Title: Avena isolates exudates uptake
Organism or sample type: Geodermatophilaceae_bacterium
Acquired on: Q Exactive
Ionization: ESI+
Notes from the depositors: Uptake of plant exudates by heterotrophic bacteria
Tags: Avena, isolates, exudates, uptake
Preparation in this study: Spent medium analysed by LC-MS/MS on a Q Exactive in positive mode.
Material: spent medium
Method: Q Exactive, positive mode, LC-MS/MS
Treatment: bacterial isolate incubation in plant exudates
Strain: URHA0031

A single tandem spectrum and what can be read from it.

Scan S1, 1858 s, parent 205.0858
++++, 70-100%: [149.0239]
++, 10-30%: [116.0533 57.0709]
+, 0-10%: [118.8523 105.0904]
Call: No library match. Formula: undetermined. By mass alone: 57.0709 C4H9+.
